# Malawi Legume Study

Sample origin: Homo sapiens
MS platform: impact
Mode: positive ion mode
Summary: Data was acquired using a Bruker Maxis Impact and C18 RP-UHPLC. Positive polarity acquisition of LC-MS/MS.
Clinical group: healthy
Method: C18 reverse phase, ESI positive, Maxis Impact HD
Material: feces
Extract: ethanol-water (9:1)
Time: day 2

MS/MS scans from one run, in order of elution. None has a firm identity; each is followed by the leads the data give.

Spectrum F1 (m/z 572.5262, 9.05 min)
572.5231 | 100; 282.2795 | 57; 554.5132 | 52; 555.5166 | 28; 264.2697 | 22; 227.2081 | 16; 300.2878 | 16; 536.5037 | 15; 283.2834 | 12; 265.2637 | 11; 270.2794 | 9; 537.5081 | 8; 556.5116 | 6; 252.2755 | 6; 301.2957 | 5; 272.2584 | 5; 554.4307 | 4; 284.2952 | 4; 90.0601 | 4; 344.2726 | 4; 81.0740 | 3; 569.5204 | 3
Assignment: Composition C34H70NO5+; not identified further. A better scan would help confirm this. (p = 0.90).
Peak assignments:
  572.5231 C34H70NO5+ precursor
  554.5132 C34H68NO4+
  536.5037 C34H66NO3+
  284.2952 C18H38NO+
  282.2795 C18H36NO+
  272.2584 C16H34NO2+
  270.2794 C17H36NO+
  264.2697 C18H34N+

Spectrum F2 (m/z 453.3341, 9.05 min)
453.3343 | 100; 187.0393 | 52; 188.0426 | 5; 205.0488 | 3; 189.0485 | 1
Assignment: Tentative composition C28H46NaO3+.

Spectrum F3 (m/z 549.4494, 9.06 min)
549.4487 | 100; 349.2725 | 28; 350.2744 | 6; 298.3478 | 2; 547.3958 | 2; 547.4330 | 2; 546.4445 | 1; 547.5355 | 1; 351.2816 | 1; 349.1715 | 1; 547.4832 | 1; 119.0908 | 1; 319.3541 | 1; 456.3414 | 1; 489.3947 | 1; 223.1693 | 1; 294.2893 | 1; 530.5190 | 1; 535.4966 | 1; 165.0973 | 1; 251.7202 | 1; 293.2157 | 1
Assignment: Tentative composition C32H62NaO5+.
Peak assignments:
  549.4487 C32H62NaO5+ precursor
  349.2725 C20H38NaO3+

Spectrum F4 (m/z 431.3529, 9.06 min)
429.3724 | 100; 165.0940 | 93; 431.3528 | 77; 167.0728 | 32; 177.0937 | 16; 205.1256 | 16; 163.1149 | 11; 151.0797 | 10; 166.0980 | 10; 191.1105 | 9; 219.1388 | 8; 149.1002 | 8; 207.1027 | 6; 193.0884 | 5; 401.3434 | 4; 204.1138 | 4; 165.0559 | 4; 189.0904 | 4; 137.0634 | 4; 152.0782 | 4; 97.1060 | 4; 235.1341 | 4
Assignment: Tentative composition C28H47O3+. A better scan would help confirm this. Much of the strong signal is not assigned to this ion.

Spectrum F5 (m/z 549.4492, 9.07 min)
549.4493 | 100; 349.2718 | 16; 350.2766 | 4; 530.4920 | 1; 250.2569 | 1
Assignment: Tentative composition C32H62NaO5+.
Peak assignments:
  549.4493 C32H62NaO5+ precursor
  349.2718 C20H38NaO3+

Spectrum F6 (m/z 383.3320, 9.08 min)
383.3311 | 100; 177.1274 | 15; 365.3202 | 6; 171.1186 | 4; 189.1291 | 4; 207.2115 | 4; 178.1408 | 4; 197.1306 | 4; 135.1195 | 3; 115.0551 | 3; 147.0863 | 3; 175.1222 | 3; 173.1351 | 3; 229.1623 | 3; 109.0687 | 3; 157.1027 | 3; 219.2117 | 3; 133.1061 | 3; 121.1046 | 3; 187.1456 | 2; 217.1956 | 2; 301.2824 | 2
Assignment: Tentative composition C27H43O+. Likely class: Steroids and steroid derivatives. (p = 0.84).
Peak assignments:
  383.3311 C27H43O+ precursor
  365.3202 C27H41+
  219.2117 C16H27+
  217.1956 C16H25+
  207.2115 C15H27+
  189.1291 C13H17O+
  177.1274 C12H17O+
  173.1351 C13H17+
  171.1186 C13H15+
  157.1027 C12H13+
  115.0551 C9H7+
Structure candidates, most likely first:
  alfacalcidol, C=C1C(=CC=C2CCCC3(C)C2CCC3C(C)CCCC(C)C)CC(O)CC1O as [M+H-H2O]+ 9%
  CC(C)CCCC(C)C1CCC2C3C=CC4=CCCC(=O)C4(C)C3CCC12C as [M+H]+ 6%
  CC(C)CCCC(C)C1CCC2C3=CCC4=CC(=O)CCC4(C)C3CCC21C as [M+H]+ 4%
  something else 81%

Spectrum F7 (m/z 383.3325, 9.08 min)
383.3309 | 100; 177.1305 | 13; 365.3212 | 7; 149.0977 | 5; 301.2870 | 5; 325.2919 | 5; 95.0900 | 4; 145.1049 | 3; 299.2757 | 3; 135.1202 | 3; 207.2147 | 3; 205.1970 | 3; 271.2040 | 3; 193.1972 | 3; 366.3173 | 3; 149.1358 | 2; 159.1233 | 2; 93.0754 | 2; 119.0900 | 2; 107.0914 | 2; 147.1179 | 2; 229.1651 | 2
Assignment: Tentative composition C27H43O+.

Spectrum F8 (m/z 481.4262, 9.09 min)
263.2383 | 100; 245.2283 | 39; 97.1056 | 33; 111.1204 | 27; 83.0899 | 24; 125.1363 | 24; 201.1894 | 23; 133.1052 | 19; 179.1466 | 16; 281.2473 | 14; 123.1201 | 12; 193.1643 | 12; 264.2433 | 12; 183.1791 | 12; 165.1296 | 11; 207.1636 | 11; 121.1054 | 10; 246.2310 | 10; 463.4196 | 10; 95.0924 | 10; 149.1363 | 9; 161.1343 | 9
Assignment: Losses from the precursor: H2O to 463.4196.

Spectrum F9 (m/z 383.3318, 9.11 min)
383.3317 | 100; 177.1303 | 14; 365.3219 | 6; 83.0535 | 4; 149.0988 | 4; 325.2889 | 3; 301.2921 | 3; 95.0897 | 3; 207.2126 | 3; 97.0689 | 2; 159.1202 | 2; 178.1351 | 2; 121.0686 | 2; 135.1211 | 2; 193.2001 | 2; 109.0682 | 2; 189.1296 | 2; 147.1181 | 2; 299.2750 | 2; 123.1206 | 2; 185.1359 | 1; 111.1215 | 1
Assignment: Tentative composition C27H43O+. A better scan would help confirm this.

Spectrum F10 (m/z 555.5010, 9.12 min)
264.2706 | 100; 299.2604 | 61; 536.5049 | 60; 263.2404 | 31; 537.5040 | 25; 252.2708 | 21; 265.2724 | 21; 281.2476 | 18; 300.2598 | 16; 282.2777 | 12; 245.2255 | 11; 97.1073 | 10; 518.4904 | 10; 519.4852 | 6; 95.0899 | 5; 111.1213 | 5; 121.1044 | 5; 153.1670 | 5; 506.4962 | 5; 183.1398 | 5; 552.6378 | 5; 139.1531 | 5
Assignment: Tentative composition C34H67O5+. A better scan would help confirm this. Much of the strong signal is not assigned to this ion.

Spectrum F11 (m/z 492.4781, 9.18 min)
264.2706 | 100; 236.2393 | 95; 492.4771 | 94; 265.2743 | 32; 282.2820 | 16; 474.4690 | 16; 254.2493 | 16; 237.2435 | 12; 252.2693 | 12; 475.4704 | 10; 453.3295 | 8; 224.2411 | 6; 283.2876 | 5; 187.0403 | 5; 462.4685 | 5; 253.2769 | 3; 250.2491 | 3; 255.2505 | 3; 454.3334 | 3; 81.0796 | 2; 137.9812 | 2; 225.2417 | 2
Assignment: Composition C32H62NO2+; not identified further. A better scan would help confirm this. (p = 0.94).
Peak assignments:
  492.4771 C32H62NO2+ precursor
  474.4690 C32H60NO+
  462.4685 C31H60NO+
  282.2820 C18H36NO+
  264.2706 C18H34N+
  254.2493 C16H32NO+
  252.2693 C17H34N+
  236.2393 C16H30N+

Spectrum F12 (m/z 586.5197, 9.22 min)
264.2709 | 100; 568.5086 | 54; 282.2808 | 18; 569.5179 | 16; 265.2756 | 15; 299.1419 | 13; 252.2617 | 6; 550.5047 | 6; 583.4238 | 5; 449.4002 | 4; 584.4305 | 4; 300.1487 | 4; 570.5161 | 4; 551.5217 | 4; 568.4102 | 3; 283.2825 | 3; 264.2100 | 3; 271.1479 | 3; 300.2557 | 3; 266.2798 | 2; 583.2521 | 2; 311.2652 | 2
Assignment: Tentatively the lipid Cer 38:5;O2 (C38H67NO3, [M+H]+). (p = 0.59).
Peak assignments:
  568.5086 C38H66NO2+
  550.5047 C38H64NO+
  449.4002 C29H53O3+
  282.2808 C18H36NO+
  264.2709 C18H34N+

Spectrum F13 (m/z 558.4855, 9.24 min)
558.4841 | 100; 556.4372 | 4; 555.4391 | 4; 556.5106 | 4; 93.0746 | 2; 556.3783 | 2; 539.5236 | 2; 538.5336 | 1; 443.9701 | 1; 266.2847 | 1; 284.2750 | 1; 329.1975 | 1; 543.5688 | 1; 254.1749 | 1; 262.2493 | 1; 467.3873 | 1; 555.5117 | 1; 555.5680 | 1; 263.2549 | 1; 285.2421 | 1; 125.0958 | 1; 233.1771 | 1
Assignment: Composition C34H65NNaO3+; not identified further. This ion alone may not settle the call.

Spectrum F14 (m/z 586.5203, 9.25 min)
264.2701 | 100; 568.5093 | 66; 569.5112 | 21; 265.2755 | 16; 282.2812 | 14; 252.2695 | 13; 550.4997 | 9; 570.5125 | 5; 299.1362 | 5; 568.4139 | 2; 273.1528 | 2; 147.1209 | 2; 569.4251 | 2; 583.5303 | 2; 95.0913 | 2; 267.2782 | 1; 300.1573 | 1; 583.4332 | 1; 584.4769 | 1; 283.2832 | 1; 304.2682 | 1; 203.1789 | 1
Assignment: Tentatively the lipid Cer 38:5;O2 (C38H67NO3, [M+H]+). (p = 0.61).
Peak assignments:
  568.5093 C38H66NO2+
  550.4997 C38H64NO+
  282.2812 C18H36NO+
  264.2701 C18H34N+
  252.2695 C17H34N+

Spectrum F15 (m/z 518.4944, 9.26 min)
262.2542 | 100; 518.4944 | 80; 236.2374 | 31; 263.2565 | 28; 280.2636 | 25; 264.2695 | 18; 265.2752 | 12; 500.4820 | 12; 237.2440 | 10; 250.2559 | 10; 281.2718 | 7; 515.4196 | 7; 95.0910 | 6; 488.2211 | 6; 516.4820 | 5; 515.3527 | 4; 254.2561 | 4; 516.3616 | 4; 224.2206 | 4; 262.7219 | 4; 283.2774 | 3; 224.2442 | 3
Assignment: Tentatively the lipid Cer 34:2;O2 (C34H65NO3, [M+H-H2O]+). (p = 0.59).
Peak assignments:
  518.4944 C34H64NO2+ precursor
  500.4820 C34H62NO+
  280.2636 C18H34NO+
  264.2695 C18H34N+
  262.2542 C18H32N+
  250.2559 C17H32N+
  236.2374 C16H30N+
